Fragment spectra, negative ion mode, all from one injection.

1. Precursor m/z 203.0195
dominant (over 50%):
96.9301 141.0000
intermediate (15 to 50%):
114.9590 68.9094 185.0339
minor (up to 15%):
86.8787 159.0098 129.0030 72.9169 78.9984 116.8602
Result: Composition C7H7O7-; not identified further. This scan alone may not settle the call. Much of the strong signal is not assigned to this ion. The spectrum may be mixed. RT 14.2 min. CE 35.

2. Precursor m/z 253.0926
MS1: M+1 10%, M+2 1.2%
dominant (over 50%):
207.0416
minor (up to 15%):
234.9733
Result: Ion formula probably C9H17O8-. This scan alone may not settle the call. Much of the strong signal is not assigned to this ion. RT 14.9 min. CE 35.

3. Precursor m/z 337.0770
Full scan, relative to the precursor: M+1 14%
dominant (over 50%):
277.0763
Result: Composition C12H17O11-; not identified further. This scan alone may not settle the call. RT 13.9 min. CE 35.

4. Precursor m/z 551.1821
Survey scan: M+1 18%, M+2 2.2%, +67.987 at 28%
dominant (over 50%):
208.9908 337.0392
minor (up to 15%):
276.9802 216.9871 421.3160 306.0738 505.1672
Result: Candidate ion formulas, none certain: C24H31N4O9S-, score 0.09. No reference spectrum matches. RT 13.8 min. CE 35.

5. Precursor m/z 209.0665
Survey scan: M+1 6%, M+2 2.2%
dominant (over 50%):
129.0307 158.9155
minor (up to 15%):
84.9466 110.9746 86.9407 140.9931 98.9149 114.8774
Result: Ion formula probably C7H13O7-. Much of the strong signal is not assigned to this ion. RT 13.8 min. CE 35.

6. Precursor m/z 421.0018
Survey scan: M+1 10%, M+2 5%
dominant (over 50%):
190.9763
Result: Reads as inorganic or metal-containing ion. This scan alone may not settle the call. (p = 0.78). RT 15.0 min. CE 35.

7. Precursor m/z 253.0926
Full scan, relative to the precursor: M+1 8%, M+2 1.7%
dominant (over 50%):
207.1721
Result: Ion formula probably C9H17O8-. This scan alone may not settle the call. Much of the strong signal is not assigned to this ion. RT 14.9 min. CE 35.

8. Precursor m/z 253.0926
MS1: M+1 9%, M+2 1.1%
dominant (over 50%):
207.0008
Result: Ion formula probably C9H17O8-. This scan alone may not settle the call. Much of the strong signal is not assigned to this ion. RT 15.0 min. CE 35.

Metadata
Listed for the study as a whole: Petroselinum crispum, blank sample
Mass spectrometer: LTQ-FT (Thermo Fisher Scientific)
Run details: tissue: shoot; treatment: cultivation shelf grown; organism: Petroselinum crispum; cultivar: Paramount
Title: LC-MS analysis of parsley
Repository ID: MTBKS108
